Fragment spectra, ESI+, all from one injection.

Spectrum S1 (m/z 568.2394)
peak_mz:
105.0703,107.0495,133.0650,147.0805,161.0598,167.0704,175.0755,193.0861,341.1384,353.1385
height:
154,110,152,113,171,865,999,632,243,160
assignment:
C8H9+,C7H7O+,C9H9O+,C10H11O+,C10H9O2+,C9H11O3+,C11H11O2+,C11H13O3+,C20H21O5+,-
[M+NH4]+ of C27H34O12; a weak lead is COc1cc(C2Oc3c(OC)cc(C=CCO)cc3C2COC2OC(CO)C(O)C(O)C2O)cc(OC)c1O or something close to it. Likely class: 2-arylbenzofuran flavonoids. CE 27.5.

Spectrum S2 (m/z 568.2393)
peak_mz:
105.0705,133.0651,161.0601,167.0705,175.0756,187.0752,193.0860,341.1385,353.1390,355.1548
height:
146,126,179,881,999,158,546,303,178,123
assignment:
C8H9+,C9H9O+,C10H9O2+,C9H11O3+,C11H11O2+,C12H11O2+,C11H13O3+,C20H21O5+,-,C21H23O5+
[M+NH4]+ of C27H34O12; a weak lead is COc1cc(C2Oc3c(OC)cc(C=CCO)cc3C2COC2OC(CO)C(O)C(O)C2O)cc(OC)c1O or something close to it. Likely class: 2-arylbenzofuran flavonoids. CE 27.5.

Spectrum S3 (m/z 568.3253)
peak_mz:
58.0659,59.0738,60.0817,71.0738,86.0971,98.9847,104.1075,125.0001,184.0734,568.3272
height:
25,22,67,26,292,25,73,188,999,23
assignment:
-,-,C3H10N+,-,C5H12N+,-,C5H14NO+,C2H6O4P+,C5H15NO4P+,precursor
Tentatively the lipid PC 18:1;O2 (C26H50NO10P, [M+H]+). CE 27.5.

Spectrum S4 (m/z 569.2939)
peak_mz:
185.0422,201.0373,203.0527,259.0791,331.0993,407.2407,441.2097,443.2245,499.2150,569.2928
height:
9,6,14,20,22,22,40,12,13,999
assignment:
C6H10NaO5+,C6H10NaO6+,C6H12NaO6+,C9H16NaO7+,-,C21H36NaO6+,C20H34NaO9+,C20H36NaO9+,C22H36NaO11+,precursor
Ion C27H46NaO11+, likely [M+Na]+ of C27H46O11; structure open. CE 27.5.

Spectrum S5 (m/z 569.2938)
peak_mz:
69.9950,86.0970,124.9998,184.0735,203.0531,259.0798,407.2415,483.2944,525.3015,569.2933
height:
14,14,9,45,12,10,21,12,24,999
Losses from the precursor: C3H2O3 to 483.2944, C6H10O5 to 407.2415. Low-mass fragments fit 86.0970 C5H12N+. CE 27.5.

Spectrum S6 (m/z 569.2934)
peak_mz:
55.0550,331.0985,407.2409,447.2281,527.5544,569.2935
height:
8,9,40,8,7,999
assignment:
C4H7+,-,C21H36NaO6+,-,-,precursor
Tentative composition C27H46NaO11+. CE 27.5.

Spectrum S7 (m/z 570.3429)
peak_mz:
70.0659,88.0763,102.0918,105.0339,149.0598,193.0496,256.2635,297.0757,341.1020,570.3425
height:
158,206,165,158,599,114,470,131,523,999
Candidate ion formulas, none certain: C33H48NO7+, score 0.76. Under C33H48NO7+: peaks explained: 341.1020 C19H17O6+, 297.0757 C17H13O5+, 256.2635 C16H34NO+, 193.0496 C10H9O4+, 149.0598 C9H9O2+, 105.0339 C7H5O+, 102.0918 C5H12NO+, 88.0763 C4H10NO+, 70.0659 C4H8N+. CE 27.5.

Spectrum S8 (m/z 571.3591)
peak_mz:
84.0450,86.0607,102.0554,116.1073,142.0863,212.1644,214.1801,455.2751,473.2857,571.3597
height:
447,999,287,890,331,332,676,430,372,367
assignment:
C4H6NO+,C4H8NO+,C4H8NO2+,C6H14NO+,C7H12NO2+,C12H22NO2+,C12H24NO2+,C23H39N2O7+,C23H41N2O8+,precursor
Tentative composition C29H51N2O9+. CE 27.5.

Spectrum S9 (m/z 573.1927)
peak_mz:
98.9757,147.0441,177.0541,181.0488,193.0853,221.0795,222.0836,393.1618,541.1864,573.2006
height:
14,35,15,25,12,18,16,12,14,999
No annotation. CE 27.5.

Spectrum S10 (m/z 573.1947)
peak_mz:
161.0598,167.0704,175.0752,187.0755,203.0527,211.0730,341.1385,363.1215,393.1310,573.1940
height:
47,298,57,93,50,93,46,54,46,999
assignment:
C10H9O2+,C9H11O3+,C11H11O2+,C12H11O2+,C6H12NaO6+,C12H12NaO2+,C20H21O5+,C20H20NaO5+,C21H22NaO6+,precursor
Ion C27H34NaO12+, likely [M+Na]+ of C27H34O12; structure open. Likely class: 2-arylbenzofuran flavonoids. CE 27.5.
Chance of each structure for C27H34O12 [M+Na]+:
- 0.11 COc1cc(C2Oc3c(OC)cc(C=CCOC4OC(CO)C(O)C(O)C4O)cc3C2CO)cc(OC)c1O (in silico)
- 0.89 none of these

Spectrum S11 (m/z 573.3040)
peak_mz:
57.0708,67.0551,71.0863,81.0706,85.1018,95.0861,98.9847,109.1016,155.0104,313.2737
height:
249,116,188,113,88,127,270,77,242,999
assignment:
C4H9+,C5H7+,C5H11+,C6H9+,C6H13+,C7H11+,H4O4P+,C8H13+,C3H8O5P+,C19H37O3+
Likely the lipid LPI 16:0 (C25H49O12P, [M+H]+). CE 27.5.

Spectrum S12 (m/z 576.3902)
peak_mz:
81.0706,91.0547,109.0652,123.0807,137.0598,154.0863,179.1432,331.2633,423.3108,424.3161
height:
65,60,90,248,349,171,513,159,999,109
Candidate ion formulas, none certain: C33H54NO7+, score 0.81. Under C33H54NO7+: peaks explained: 423.3108 C25H43O5+, 331.2633 C22H35O2+, 179.1432 C12H19O+, 154.0863 C8H12NO2+, 137.0598 C8H9O2+, 123.0807 C8H11O+, 109.0652 C7H9O+, 91.0547 C7H7+, 81.0706 C6H9+. CE 27.5.

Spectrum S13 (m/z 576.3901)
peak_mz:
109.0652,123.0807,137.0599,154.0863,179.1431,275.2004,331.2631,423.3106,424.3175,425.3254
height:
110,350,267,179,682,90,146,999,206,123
Candidate ion formulas, none certain: C33H54NO7+, score 0.83. Under C33H54NO7+: peaks explained: 425.3254 C25H45O5+, 423.3106 C25H43O5+, 331.2631 C22H35O2+, 275.2004 C18H27O2+, 179.1431 C12H19O+, 154.0863 C8H12NO2+, 137.0599 C8H9O2+, 123.0807 C8H11O+, 109.0652 C7H9O+. CE 27.5.

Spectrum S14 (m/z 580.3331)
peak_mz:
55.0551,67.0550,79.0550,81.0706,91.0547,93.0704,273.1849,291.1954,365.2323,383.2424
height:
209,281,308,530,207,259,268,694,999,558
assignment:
C4H7+,C5H7+,C6H7+,C6H9+,C7H7+,C7H9+,C18H25O2+,C18H27O3+,-,C21H35O6+
Ion C27H50NO12+, likely [M+NH4]+ of C27H46O12; structure open. CE 27.5.

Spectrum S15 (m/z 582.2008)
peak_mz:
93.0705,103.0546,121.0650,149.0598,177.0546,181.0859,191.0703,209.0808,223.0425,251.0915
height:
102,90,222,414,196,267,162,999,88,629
Candidate ion formulas, none certain: C21H37NNaO16+, score 0.61. If right, neutral C21H37NO16, [M+Na]+. Under C21H37NNaO16+: main product ions: 251.0915 C13H15O5+, 223.0425 C5H12NaO8+, 209.0808 C11H13O4+, 191.0703 C11H11O3+, 181.0859 C10H13O3+, 177.0546 C10H9O3+, 149.0598 C9H9O2+, 121.0650 C8H9O+, 103.0546 C8H7+, 93.0705 C7H9+. CE 27.5.

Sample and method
Source given for the study: Sagittaria trifolia
Acquired on: Q Exactive
Title: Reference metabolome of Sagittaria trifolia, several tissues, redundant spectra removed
